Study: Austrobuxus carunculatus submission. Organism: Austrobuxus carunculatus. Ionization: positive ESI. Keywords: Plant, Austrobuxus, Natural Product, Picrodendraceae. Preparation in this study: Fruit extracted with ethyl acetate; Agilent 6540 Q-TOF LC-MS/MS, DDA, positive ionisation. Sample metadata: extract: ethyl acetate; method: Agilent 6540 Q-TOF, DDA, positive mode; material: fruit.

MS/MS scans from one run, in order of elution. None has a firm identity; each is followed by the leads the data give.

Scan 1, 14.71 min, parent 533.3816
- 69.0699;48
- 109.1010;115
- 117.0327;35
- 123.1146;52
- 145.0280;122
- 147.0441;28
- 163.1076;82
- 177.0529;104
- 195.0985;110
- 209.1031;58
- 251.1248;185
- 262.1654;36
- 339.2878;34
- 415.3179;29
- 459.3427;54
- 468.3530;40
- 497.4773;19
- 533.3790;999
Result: Ion C30H54NaO6+, likely [M+Na]+ of C30H54O6; structure open. Class: Glycerolipids. This scan alone may not settle the call. Confidence 0.80.
Peak formulas, by exact mass: 533.3790 C30H54NaO6+ precursor; 459.3427 C27H48NaO4+ loss of C3H6O2; 415.3179 C25H44NaO3+; 251.1248 C12H20NaO4+; 195.0985 C9H16NaO3+; 177.0529 C8H10NaO3+; 147.0441 C9H7O2+; 145.0280 C9H5O2+; 117.0327 C8H5O+; 109.1010 C8H13+; 69.0699 C5H9+

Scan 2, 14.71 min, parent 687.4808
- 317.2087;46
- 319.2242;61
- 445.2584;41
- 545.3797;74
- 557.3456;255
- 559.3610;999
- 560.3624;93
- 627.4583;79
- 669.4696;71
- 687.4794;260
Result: Unknown.

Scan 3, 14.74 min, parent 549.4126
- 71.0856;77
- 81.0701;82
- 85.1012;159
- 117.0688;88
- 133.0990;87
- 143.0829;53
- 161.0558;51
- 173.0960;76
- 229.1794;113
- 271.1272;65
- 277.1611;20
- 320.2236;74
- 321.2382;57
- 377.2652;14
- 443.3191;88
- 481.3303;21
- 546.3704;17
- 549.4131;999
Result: Ion formula probably C31H58NaO6+. Confidence 0.73.
Peak formulas, by exact mass: 549.4131 C31H58NaO6+ precursor; 377.2652 C21H38NaO4+; 229.1794 C13H25O3+; 173.0960 C12H13O+; 117.0688 C9H9+; 85.1012 C6H13+; 81.0701 C6H9+; 71.0856 C5H11+

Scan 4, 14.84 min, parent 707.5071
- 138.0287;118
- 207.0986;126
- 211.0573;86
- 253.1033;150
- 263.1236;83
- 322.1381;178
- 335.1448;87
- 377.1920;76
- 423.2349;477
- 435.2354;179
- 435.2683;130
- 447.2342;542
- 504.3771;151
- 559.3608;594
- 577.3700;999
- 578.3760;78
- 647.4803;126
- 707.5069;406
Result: Not annotated.

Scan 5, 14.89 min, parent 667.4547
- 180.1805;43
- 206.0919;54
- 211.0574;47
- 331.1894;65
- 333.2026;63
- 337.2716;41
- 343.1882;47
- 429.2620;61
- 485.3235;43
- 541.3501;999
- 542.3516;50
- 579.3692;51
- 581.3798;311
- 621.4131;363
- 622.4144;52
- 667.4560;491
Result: Ion C39H64NaO7+, likely [M+Na]+ of C39H64O7; structure open. This scan alone may not settle the call. Confidence 0.73.
Peak formulas, by exact mass: 667.4560 C39H64NaO7+ precursor; 621.4131 C37H58NaO6+ loss of C2H6O; 581.3798 C34H54NaO6+ loss of C5H10O; 485.3235 C28H46NaO5+; 343.1882 C19H28NaO4+; 337.2716 C19H38NaO3+; 333.2026 C18H30NaO4+; 331.1894 C20H27O4+; 211.0574 C8H12NaO5+

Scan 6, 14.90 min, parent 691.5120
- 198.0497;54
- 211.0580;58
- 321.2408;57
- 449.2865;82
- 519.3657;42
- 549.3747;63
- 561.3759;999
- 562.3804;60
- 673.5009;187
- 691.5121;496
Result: Mass differences fit H2O to 673.5009. Ranked ion formulas (unconfirmed): C39H72NaO8+ 0.67. Top candidate: [M+Na]+ of C39H72O8. Assuming C39H72NaO8+: peaks explained: 673.5009 C39H70NaO7+, 561.3759 C31H54NaO7+, 549.3747 C30H54NaO7+, 519.3657 C29H52NaO6+, 449.2865 C24H42NaO6+, 211.0580 C8H12NaO5+.

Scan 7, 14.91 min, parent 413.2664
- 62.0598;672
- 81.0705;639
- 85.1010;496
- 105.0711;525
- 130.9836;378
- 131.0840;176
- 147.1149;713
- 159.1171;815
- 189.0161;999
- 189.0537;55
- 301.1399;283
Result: Ion C24H38NaO4+, likely [M+Na]+ of C24H38O4; structure open. Confidence 0.74.
Candidates for C24H38O4 [M+Na]+, with the chance of each: Dioctyl Phthalate, CCCCCCCCOC(=O)c1ccccc1C(=O)OCCCCCCCC 0.37; other 0.63
Peak formulas, by exact mass: 301.1399 C16H22NaO4+; 189.0537 C11H9O3+; 189.0161 C8H6NaO4+; 159.1171 C12H15+; 85.1010 C6H13+; 81.0705 C6H9+

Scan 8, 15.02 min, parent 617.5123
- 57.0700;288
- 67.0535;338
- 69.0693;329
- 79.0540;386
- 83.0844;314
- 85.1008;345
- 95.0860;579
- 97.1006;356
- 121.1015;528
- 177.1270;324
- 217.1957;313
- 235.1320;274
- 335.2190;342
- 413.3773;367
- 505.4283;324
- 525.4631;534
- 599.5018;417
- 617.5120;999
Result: Ion formula probably C37H70NaO5+. This spectrum alone may not be enough to confirm it. Confidence 0.64.
Peak formulas, by exact mass: 617.5120 C37H70NaO5+ precursor; 599.5018 C37H68NaO4+ loss of H2O; 525.4631 C34H62NaO2+ loss of C3H8O3; 335.2190 C18H32NaO4+; 235.1320 C14H19O3+; 217.1957 C16H25+; 177.1270 C12H17O+; 121.1015 C9H13+; 97.1006 C7H13+; 95.0860 C7H11+; 85.1008 C6H13+; 79.0540 C6H7+; 69.0693 C5H9+; 67.0535 C5H7+; 57.0700 C4H9+
